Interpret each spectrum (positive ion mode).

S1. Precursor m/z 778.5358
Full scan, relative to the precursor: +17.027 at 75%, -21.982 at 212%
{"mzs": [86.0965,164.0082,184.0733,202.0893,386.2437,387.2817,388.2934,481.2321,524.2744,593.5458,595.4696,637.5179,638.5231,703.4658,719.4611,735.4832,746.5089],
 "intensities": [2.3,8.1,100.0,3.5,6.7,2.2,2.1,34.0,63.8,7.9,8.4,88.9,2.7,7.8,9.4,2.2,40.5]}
Ion formula C44H77NO8P+; adduct and structure open. Class: Glycerophospholipids. A better scan would help confirm this. Confidence 0.97. Observed at 441 s. Energy setting: 23.
Annotated peaks: m/z 184.0733 C5H15NO4P+ | m/z 595.4696 C32H68O7P+ | m/z 637.5179 C42H69O4+

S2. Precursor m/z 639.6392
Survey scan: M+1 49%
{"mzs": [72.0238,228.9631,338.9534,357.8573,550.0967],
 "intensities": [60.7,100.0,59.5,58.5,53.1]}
Likely inorganic or metal-containing ion. Confidence 0.65. Observed at 444 s. Energy setting: 23.

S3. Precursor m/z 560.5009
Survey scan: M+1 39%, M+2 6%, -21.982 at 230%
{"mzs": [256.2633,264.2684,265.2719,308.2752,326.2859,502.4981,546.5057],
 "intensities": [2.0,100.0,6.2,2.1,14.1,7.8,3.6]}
Probably Cer 34:1;O2, C34H67NO3, as [M+Na]+. Another ion of the same compound would help confirm this. Confidence 0.77. Observed at 445 s. Energy setting: 23.
Annotated peaks: m/z 264.2684 C18H34N+ | m/z 502.4981 C34H64NO+

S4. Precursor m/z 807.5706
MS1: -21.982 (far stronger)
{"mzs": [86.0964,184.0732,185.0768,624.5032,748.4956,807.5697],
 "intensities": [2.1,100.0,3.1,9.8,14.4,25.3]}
Probably PC 38:6, C46H80NO8P, as [M+H]+. The selected precursor is its M+1 isotope peak. Confidence 0.88. Observed at 445 s. Energy setting: 23.

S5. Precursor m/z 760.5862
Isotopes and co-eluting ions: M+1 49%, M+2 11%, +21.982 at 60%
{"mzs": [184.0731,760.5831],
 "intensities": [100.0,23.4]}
Likely formula C42H82NO8P ([M+H]+, ion C42H83NO8P+). Class: Glycerophospholipids. A better scan would help confirm this. Confidence 0.84. Observed at 446 s. Energy setting: 23.
Annotated peaks: m/z 184.0731 C5H15NO4P+ | m/z 760.5831 precursor

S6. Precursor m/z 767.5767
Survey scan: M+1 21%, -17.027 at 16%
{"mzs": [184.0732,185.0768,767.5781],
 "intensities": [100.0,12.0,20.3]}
Ion formula C44H81NO7P+; adduct and structure open. The selected precursor is its M+1 isotope peak. Confidence 0.90. Observed at 448 s. Energy setting: 23.

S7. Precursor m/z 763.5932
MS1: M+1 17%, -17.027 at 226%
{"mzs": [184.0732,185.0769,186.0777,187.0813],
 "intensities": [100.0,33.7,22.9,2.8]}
Tentative composition C41H84N2O8P+. Confidence 0.68. Observed at 448 s. Energy setting: 23.
Annotated peaks: m/z 184.0732 C5H15NO4P+

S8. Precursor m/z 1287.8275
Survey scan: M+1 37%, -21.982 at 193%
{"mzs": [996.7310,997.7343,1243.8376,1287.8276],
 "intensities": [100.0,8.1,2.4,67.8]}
Tentatively GM3 d20:1/22:0, CCCCCCCCCCCCCCCC=CC(O)C(COC1OC(CO)C(OC2OC(CO)C(O)C(OC3(C(=O)O)CC(O)C(NC(C)=O)C(C(O)C(O)CO)O3)C2O)C(O)C1O)NC(=O)CCCCCCCCCCCCCCCCCCCCC or a related isomer (C65H120N2O21, [M+Na]+). Class: Sphingolipids. Confidence 0.51. Observed at 449 s. Energy setting: 23.
Candidates for C65H120N2O21 [M+Na]+, with the chance of each: GM3 d18:1/24:0, CCCCCCCCCCCCCC=CC(O)C(COC1OC(CO)C(OC2OC(CO)C(O)C(OC3(C(=O)O)CC(O)C(NC(C)=O)C(C(O)C(O)CO)O3)C2O)C(O)C1O)NC(=O)CCCCCCCCCCCCCCCCCCCCCCC, p=0.14 | CCCCCCCCCCCCCCCCCCCCCC=CC(O)C(COC1OC(CO)C(OC2OC(CO)C(O)C(OC3(C(=O)O)CC(O)C(NC(C)=O)C(C(O)C(O)CO)O3)C2O)C(O)C1O)NC(=O)CCCCCCCCCCCCCCC, p=0.05 | CCCCCCCCCCCCCCCCCCCC=CC(O)C(COC1OC(CO)C(OC2OC(CO)C(O)C(OC3(C(=O)O)CC(O)C(NC(C)=O)C(C(O)C(O)CO)O3)C2O)C(O)C1O)NC(=O)CCCCCCCCCCCCCCCCC, p=0.04 | GM3 d20:1/22:0, CCCCCCCCCCCCCCCC=CC(O)C(COC1OC(CO)C(OC2OC(CO)C(O)C(OC3(C(=O)O)CC(O)C(NC(C)=O)C(C(O)C(O)CO)O3)C2O)C(O)C1O)NC(=O)CCCCCCCCCCCCCCCCCCCCC, p=0.03 | something else, p=0.74

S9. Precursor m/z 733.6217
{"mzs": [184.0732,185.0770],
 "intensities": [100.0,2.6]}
Likely formula C41H85N2O6P ([M+H]+, ion C41H86N2O6P+). Class: Sphingolipids. Confidence 1.00. The spectrum may be mixed. Observed at 449 s. Energy setting: 23.
Annotated peaks: m/z 184.0732 C5H15NO4P+

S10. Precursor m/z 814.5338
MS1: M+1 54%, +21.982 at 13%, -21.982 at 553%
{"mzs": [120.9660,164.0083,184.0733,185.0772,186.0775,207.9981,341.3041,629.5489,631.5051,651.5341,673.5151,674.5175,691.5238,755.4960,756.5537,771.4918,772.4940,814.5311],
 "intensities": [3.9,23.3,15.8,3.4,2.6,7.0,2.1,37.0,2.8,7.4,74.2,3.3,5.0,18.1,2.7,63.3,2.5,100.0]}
Tentative composition C45H78NNaO8P+. Class: Glycerophospholipids. Confidence 0.82. Observed at 454 s. Energy setting: 23.
Annotated peaks: m/z 164.0083 C2H8NNaO4P+ | m/z 207.9981 C3H8NNaO6P+ | m/z 755.4960 C43H73NaO7P+ | m/z 771.4918 C43H73NaO8P+ | m/z 814.5311 precursor

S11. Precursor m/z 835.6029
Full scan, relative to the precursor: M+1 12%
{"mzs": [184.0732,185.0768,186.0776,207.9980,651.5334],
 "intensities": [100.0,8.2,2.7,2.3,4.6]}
Probably PC 40:6, C48H84NO8P, as [M+H]+. The selected precursor is its M+1 isotope peak. Confidence 0.85. Observed at 460 s. Energy setting: 23.

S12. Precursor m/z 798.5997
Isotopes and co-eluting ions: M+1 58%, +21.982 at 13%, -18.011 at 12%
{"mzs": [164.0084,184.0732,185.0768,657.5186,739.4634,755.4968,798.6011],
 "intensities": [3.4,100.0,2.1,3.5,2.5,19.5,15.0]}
Tentative composition C45H85NO8P+. Class: Glycerophospholipids. Confidence 0.89. Observed at 467 s. Energy setting: 23.
Annotated peaks: m/z 184.0732 C5H15NO4P+ | m/z 798.6011 precursor

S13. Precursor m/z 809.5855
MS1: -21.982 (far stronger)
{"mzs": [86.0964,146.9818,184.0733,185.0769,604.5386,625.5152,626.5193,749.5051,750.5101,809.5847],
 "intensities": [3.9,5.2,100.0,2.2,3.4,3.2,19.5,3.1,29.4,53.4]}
Tentative composition C44H84NNaO8P+. Class: Glycerophospholipids. The selected precursor is its M+1 isotope peak. Confidence 0.75. Observed at 470 s. Energy setting: 23.

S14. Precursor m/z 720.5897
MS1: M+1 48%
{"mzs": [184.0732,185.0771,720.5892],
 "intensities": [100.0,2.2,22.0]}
Probably PC O-32:0, C40H82NO7P, as [M+H]+. Confidence 0.72. Observed at 479 s. Energy setting: 23.
Annotated peaks: m/z 184.0732 C5H15NO4P+ | m/z 720.5892 precursor

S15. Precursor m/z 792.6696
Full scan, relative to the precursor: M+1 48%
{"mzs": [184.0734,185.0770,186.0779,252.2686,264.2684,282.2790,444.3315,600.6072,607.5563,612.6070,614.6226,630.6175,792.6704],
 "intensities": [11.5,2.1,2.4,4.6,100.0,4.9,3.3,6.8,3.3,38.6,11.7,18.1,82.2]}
Tentatively the lipid HexCer 42:2;O2 (C48H91NO8, [M+H-H2O]+). Confidence 0.60. Observed at 494 s. Energy setting: 23.
Annotated peaks: m/z 184.0734 C9H12O4+• | m/z 252.2686 C17H34N+ | m/z 264.2684 C18H34N+ | m/z 282.2790 C18H36NO+ | m/z 600.6072 C41H78NO+ | m/z 612.6070 C42H78NO+ | m/z 614.6226 C42H80NO+ | m/z 630.6175 C42H80NO2+ | m/z 792.6704 precursor

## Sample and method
Organism: Homo sapiens
MS platform: Thermo Orbitrap Exploris 240
Treatment: mock infection
Material: cultured fibroblast cells
Time: 24 hours post infection
Strain: HFF-hTERT fibroblasts
Sample metadata: infection status: Uninfected
Data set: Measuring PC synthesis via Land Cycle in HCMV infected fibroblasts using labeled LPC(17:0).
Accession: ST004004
